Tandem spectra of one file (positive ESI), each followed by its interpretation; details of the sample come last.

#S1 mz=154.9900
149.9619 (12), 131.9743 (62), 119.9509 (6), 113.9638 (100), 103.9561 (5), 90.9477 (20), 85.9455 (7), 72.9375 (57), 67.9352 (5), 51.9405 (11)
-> Reads as inorganic or metal-containing ion. Confidence 0.80. Retention time: 6.8 min.

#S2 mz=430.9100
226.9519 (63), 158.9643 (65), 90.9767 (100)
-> Reads as inorganic or metal-containing ion. Confidence 0.80. Retention time: 6.7 min.

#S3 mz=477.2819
477.2827 (100, C25H42NaO7+ (precursor)), 464.8308 (3), 394.4709 (5), 219.1646 (4), 189.1639 (3, C14H21+), 165.0910 (15, C10H13O2+), 155.0077 (5), 119.0862 (3, C9H11+), 89.0599 (13), 82.9097 (3)
-> [M+Na]+ of C25H42O7; a weak lead is CCCCCCCCCc1ccc(OCCOCCOCCOCCOCC(=O)O)cc1 or something close to it. This ion alone may not settle the call. Confidence 0.51. Retention time: 6.8 min.

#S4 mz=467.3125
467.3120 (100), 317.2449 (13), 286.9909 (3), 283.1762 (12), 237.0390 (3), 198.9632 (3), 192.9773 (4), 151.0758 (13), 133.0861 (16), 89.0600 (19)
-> Fragments with one fitting formula: 133.0861 C6H13O3+, 89.0600 C4H9O2+. Commonly read as 133.0861 (polyethylene glycol unit), 89.0600 (polyethylene glycol unit), though other structures fit. Formula: undetermined. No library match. Retention time: 6.8 min.

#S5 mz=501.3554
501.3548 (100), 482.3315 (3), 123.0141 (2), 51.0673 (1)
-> Tentative composition C29H50NaO5+. This ion alone may not settle the call. Retention time: 6.8 min.

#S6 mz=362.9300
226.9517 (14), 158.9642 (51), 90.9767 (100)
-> Likely salt cluster ion: C2H9O10SNa6+. Confidence 0.97. Retention time: 6.6 min.

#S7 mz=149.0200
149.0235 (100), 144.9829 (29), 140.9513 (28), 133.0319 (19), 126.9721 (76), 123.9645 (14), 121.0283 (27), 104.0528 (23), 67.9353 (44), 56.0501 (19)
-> Reads as inorganic or metal-containing ion. A better scan would help confirm this. Confidence 0.78. Retention time: 6.6 min.

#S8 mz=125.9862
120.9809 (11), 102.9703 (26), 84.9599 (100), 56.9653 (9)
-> Likely calcium adduct ion: CaC3H4NO2+. Confidence 0.65. Retention time: 6.6 min.

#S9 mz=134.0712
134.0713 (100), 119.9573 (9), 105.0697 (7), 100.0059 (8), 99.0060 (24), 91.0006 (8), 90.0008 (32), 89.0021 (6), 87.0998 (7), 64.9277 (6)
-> Ion formula C7H8N3+; adduct and structure open. A better scan would help confirm this. Retention time: 6.9 min.

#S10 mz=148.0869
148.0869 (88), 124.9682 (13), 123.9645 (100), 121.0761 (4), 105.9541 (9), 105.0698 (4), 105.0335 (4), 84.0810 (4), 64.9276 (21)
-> Tentative composition C8H10N3+. A better scan would help confirm this. Some main peaks are unassigned, so the spectrum may be mixed. Retention time: 6.5 min.

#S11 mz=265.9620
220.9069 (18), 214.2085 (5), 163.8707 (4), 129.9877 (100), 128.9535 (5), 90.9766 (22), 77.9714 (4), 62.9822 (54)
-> Reads as inorganic or metal-containing ion. Confidence 0.80. Retention time: 6.9 min.

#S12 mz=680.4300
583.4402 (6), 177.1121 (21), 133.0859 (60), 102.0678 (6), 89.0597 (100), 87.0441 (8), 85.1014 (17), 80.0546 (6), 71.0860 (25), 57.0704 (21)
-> Fragments with one fitting formula: 89.0597 C4H9O2+, 87.0441 C4H7O2+, 85.1014 C6H13+, 71.0860 C5H11+, 57.0704 C4H9+. Commonly read as 89.0597 (polyethylene glycol unit), though other structures fit. Formula: undetermined. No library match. Retention time: 6.5 min.

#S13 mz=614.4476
147.0653 (10, C6H11O4+), 133.0860 (22, C6H13O3+), 103.0754 (13, C5H11O2+), 103.0390 (100, C4H7O3+), 89.0598 (52, C4H9O2+), 87.0442 (17, C4H7O2+), 85.1013 (20, C6H13+), 71.0859 (25, C5H11+), 59.0496 (9, C3H7O+), 57.0704 (26, C4H9+)
-> Likely CCCCCCCCCCCCOCCOCCOCCOCCOCCOCCOCCOCCOCC(=O)O or a close isomer (C30H60O11, [M+NH4]+). Likely class: Carboxylic acids and derivatives. Confidence 0.73. Retention time: 6.9 min.
Candidates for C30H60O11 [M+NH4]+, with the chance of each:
- CCCCCCCCCCCCOCCOCCOCCOCCOCCOCCOCCOCCOCC(=O)O: 73%
- other: 27%

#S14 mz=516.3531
291.2314 (19, C19H31O2+), 241.1437 (24, C13H21O4+), 179.1070 (19, C11H15O2+), 165.0912 (22, C10H13O2+), 131.0703 (42, C6H11O3+), 121.0648 (27, C8H9O+), 103.0390 (100, C4H7O3+), 89.0598 (24), 87.0442 (61, C4H7O2+), 71.0858 (30, C5H11+)
-> [M+NH4]+ of C27H46O8; a weak lead is CCCCCCCCCc1ccc(OCCOCCOCCOCCOCCOCC(=O)O)cc1 or something close to it. Confidence 0.52. Retention time: 6.8 min.
Candidates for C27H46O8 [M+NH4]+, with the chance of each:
- CCCCCCCCCc1ccc(OCCOCCOCCOCCOCCOCC(=O)O)cc1: 42%
- CCC(C)CCC(CC)c1ccc(OCCOCCOCCOCCOCCOCC(=O)O)cc1: 8%
- other: 50%

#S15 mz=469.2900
265.9628 (5), 229.0475 (17, C6H14O7P+), 173.0209 (16, C3H10O6P+), 155.0104 (100, C3H8O5P+), 129.9876 (15), 98.9842 (43, H4O4P+), 90.9768 (8), 83.0857 (5, C6H11+), 59.0496 (10, C3H7O+), 57.0340 (3)
-> Likely the lipid LPG O-16:1 (C22H45O8P, [M+H]+). Confidence 0.90. Retention time: 6.6 min.

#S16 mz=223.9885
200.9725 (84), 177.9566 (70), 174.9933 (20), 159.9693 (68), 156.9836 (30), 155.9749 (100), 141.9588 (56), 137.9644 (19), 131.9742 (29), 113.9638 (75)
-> Reads as inorganic or metal-containing ion. Confidence 0.80. Retention time: 6.7 min.

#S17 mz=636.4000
556.4438 (6), 539.4171 (13, C28H59O9+ (H3NO3S lost)), 177.1117 (17, C8H17O4+), 133.0861 (53, C6H13O3+), 117.0914 (6, C6H13O2+), 89.0598 (100, C4H9O2+), 87.0440 (5, C4H7O2+), 85.1013 (6, C6H13+), 71.0859 (16, C5H11+), 57.0703 (17, C4H9+)
-> Likely formula C28H58O12S ([M+NH4]+, ion C28H62NO12S+). Likely class: Organic sulfuric acids and derivatives. Confidence 0.81. Retention time: 6.5 min.
Candidates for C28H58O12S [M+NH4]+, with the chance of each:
- CCCCCCCCCCCCOCCOCCOCCOCCOCCOCCOCCOCCOS(=O)(=O)O: 50%
- other: 50%

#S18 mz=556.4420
539.4180 (5, C28H59O9+ (NH3 lost)), 257.2473 (4, C16H33O2+), 177.1123 (15, C8H17O4+), 133.0860 (50, C6H13O3+), 117.0912 (7, C6H13O2+), 89.0598 (100, C4H9O2+), 85.1013 (18, C6H13+), 73.0651 (8, C4H9O+), 71.0859 (23, C5H11+), 57.0704 (26, C4H9+)
-> Likely Octaethylene glycol monododecyl ether, CCCCCCCCCCCCOCCOCCOCCOCCOCCOCCOCCOCCO or a close isomer (C28H58O9, [M+NH4]+). Confidence 0.74. Retention time: 6.9 min.
Candidates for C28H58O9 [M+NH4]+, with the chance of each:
- Octaethylene glycol monododecyl ether, CCCCCCCCCCCCOCCOCCOCCOCCOCCOCCOCCOCCO: 74%
- other: 26%

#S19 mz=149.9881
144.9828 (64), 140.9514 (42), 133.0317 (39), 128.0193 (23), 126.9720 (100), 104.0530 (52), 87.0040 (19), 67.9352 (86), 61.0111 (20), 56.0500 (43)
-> Formula: undetermined. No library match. Retention time: 6.8 min.

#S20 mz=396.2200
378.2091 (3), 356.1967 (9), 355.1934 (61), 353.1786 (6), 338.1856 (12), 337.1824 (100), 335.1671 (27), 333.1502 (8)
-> Formula candidates: C21H34NO4S+ (score 0.78, explains 61%). If right, neutral C21H33NO4S, [M+H]+. Assuming C21H34NO4S+: assigned ions: 355.1934 C19H31O4S+, 353.1786 C19H29O4S+, 337.1824 C19H29O3S+, 335.1671 C19H27O3S+. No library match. Retention time: 6.9 min.

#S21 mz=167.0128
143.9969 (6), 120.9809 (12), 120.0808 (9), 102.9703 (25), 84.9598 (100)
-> Likely calcium adduct ion: CaC5H7N2O2+. Confidence 0.86. Retention time: 6.9 min.

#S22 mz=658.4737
177.1120 (9, C8H17O4+), 133.0859 (24, C6H13O3+), 103.0390 (100, C4H7O3+), 89.0598 (55, C4H9O2+), 87.0442 (16, C4H7O2+), 85.1013 (18, C6H13+), 73.0649 (11, C4H9O+), 71.0859 (23, C5H11+), 59.0496 (12, C3H7O+), 57.0704 (30, C4H9+)
-> Likely CCCCCCCCCCCCOCCOCCOCCOCCOCCOCCOCCOCCOCCOCC(=O)O or a close isomer (C32H64O12, [M+NH4]+). Likely class: Carboxylic acids and derivatives. Confidence 0.70. Retention time: 6.9 min.
Candidates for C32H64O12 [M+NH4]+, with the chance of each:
- CCCCCCCCCCCCOCCOCCOCCOCCOCCOCCOCCOCCOCCOCC(=O)O: 70%
- other: 30%

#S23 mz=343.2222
343.2227 (100, C20H32NaO3+ (precursor)), 322.9207 (3), 211.7934 (3), 163.0756 (14, C10H11O2+ (C10H21NaO lost)), 140.0682 (6), 133.0865 (4), 129.9876 (5), 105.0338 (6, C7H5O+), 90.9770 (4), 89.0598 (6)
-> Tentative composition C20H32NaO3+. A better scan would help confirm this. Confidence 0.59. Retention time: 6.5 min.
Candidates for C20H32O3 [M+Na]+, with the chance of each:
- Grindelic acid, CC1=CCC2C(C)(C)CCCC2(C)C12CCC(C)(CC(=O)O)O2: 37%
- other: 63%

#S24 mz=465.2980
465.2982 (100, C28H42NaO4+ (precursor)), 316.2270 (5), 315.2298 (26, C19H32NaO2+ (C9H10O2 lost)), 240.0550 (5), 165.0905 (6, C10H13O2+)
-> Tentative composition C28H42NaO4+. Confidence 0.81. Retention time: 6.6 min.
Candidates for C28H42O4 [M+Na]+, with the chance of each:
- atomaric acid, COc1cc(C)c(O)c(CC2(C)C(C)CCC3(C)C(CCC(=O)O)C(=C(C)C)CCC23)c1: 22%
- other: 78%

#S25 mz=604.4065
291.2319 (21, C19H31O2+), 133.0858 (21, C6H13O3+), 131.0701 (21, C6H11O3+), 121.0648 (14, C8H9O+), 103.0390 (100, C4H7O3+), 89.0598 (44, C4H9O2+), 87.0442 (65, C4H7O2+), 85.1014 (17, C6H13+), 71.0860 (21, C5H11+), 57.0704 (17, C4H9+)
-> [M+NH4]+ of C31H54O10; a weak lead is CCCCCCCCCc1ccc(OCCOCCOCCOCCOCCOCCOCCOCC(=O)O)cc1 or something close to it. Confidence 0.52. Retention time: 6.8 min.
Candidates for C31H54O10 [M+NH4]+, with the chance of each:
- CCCCCCCCCc1ccc(OCCOCCOCCOCCOCCOCCOCCOCC(=O)O)cc1: 39%
- CCC(C)CCC(CC)c1ccc(OCCOCCOCCOCCOCCOCCOCCOCC(=O)O)cc1: 5%
- CCCCCCC(C)(C)c1ccc(OCCOCCOCCOCCOCCOCCOCCOCC(=O)O)cc1 (in silico): 3%
- other: 53%

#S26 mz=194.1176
194.1177 (100, C11H16NO2+ (precursor)), 135.0441 (53, C8H7O2+ (C3H9N lost)), 107.0492 (3, C7H7O+ (C4H9NO lost)), 58.0656 (18, C3H8N+ (C8H8O2 lost))
-> [M]+ of C11H16NO2; best candidate, uncertain: (4-carboxyphenyl)methyl-trimethylazanium, C[N+](C)(C)Cc1ccc(C(=O)O)cc1. Confidence 0.58. Retention time: 6.5 min.
Candidates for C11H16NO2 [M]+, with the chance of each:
- (4-carboxyphenyl)methyl-trimethylazanium, C[N+](C)(C)Cc1ccc(C(=O)O)cc1: 58%
- (3-carboxyphenyl)methyl-trimethylazanium, C[N+](C)(C)Cc1cccc(C(=O)O)c1: 6%
- other: 36%

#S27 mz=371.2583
371.2581 (100, C24H35O3+ (precursor)), 241.1520 (2), 157.1012 (2, C12H13+), 135.1169 (2, C10H15+), 107.0856 (2, C8H11+), 95.0855 (3, C7H11+), 92.9168 (2), 89.0600 (3), 81.0702 (26, C6H9+), 71.0857 (2, C5H11+)
-> Tentative composition C24H35O3+. Confidence 0.85. Retention time: 6.7 min.

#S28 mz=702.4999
226.9515 (28), 158.9644 (17), 133.0862 (22, C6H13O3+), 103.0390 (100, C4H7O3+), 89.0598 (69, C4H9O2+), 87.0443 (21, C4H7O2+), 85.1013 (15, C6H13+), 73.0652 (14, C4H9O+), 71.0858 (28, C5H11+), 57.0704 (28, C4H9+)
-> [M+NH4]+ of C34H68O13; a weak lead is CCCCCCCCCCCCOCCOCCOCCOCCOCCOCCOCCOCCOCCOCCOCC(=O)O or something close to it. Confidence 0.53. Retention time: 6.9 min.
Candidates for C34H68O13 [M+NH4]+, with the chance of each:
- CCCCCCCCCCCCOCCOCCOCCOCCOCCOCCOCCOCCOCCOCCOCC(=O)O: 53%
- other: 47%

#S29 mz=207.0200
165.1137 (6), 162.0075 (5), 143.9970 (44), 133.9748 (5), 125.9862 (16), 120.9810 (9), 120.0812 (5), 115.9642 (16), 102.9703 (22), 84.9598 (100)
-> Likely calcium adduct ion: CaC8H9NO3+. Confidence 0.66. Retention time: 6.6 min.

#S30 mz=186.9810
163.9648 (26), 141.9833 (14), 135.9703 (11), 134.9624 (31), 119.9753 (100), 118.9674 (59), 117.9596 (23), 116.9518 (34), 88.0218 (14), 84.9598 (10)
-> Reads as inorganic or metal-containing ion. Confidence 0.80. Retention time: 6.6 min.

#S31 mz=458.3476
441.3214 (25, C25H45O6+ (NH3 lost)), 315.1804 (85, C16H27O6+ (C9H21N lost)), 209.1164 (11, C12H17O3+), 165.0910 (98, C10H13O2+), 133.0862 (72), 121.0650 (88, C8H9O+), 89.0598 (100), 85.1012 (28, C6H13+), 71.0859 (43, C5H11+), 57.0704 (19, C4H9+)
-> [M+NH4]+ of C25H44O6; a weak lead is CCCCCCCCCc1ccc(OCCOCCOCCOCCOCCO)cc1 or something close to it. Likely class: Benzene and substituted derivatives. Confidence 0.51. Retention time: 6.8 min.
Candidates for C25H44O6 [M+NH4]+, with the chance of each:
- CCCCCCC(C)(C)c1ccc(OCCOCCOCCOCCOCCO)cc1: 28%
- CCCCCCCCCc1ccc(OCCOCCOCCOCCOCCO)cc1: 14%
- other: 58%

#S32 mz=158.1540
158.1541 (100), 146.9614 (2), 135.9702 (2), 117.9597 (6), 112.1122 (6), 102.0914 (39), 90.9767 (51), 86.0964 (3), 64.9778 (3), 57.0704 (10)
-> Likely formula C9H19NO ([M+H]+, ion C9H20NO+). Retention time: 6.5 min.

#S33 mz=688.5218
431.7649 (7), 344.2607 (6), 177.1126 (25, C8H17O4+), 133.0860 (52, C6H13O3+), 89.0598 (100, C4H9O2+), 87.0441 (12, C4H7O2+), 85.1013 (11, C6H13+), 73.0289 (7, C3H5O2+), 71.0858 (22, C5H11+), 57.0705 (8, C4H9+)
-> [M+NH4]+ of C34H70O12; a weak lead is CCCCCCCCCCCCOCCOCCOCCOCCOCCOCCOCCOCCOCCOCCOCCO or something close to it. Likely class: Organooxygen compounds. Confidence 0.55. Retention time: 6.9 min.
Candidates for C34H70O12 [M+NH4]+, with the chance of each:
- CCCCCCCCCCCCOCCOCCOCCOCCOCCOCCOCCOCCOCCOCCOCCO: 55%
- other: 45%

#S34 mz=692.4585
291.2306 (20, C19H31O2+), 247.2054 (13, C17H27O+), 165.0916 (7, C10H13O2+), 133.0859 (25, C6H13O3+), 103.0391 (100, C4H7O3+), 89.0599 (49, C4H9O2+), 87.0443 (46, C4H7O2+), 85.1010 (13, C6H13+), 73.0286 (7, C3H5O2+), 71.0860 (25, C5H11+)
-> [M+NH4]+ of C35H62O12; a weak lead is CCCCCCCCCc1ccc(OCCOCCOCCOCCOCCOCCOCCOCCOCCOCC(=O)O)cc1 or something close to it. Confidence 0.53. Retention time: 6.7 min.
Candidates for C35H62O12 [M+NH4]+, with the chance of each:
- CCCCCCCCCc1ccc(OCCOCCOCCOCCOCCOCCOCCOCCOCCOCC(=O)O)cc1: 42%
- CCC(C)CCC(CC)c1ccc(OCCOCCOCCOCCOCCOCCOCCOCCOCCOCC(=O)O)cc1: 6%
- other: 52%

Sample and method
Organism or sample type: Homo sapiens
MS platform: Q Exactive
Preparation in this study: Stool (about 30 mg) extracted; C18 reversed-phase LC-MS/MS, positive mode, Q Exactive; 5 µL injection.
Material: feces
Method: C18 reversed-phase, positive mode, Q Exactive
Clinical group: inflammatory bowel disease
Project: SEED - Hyperbaric
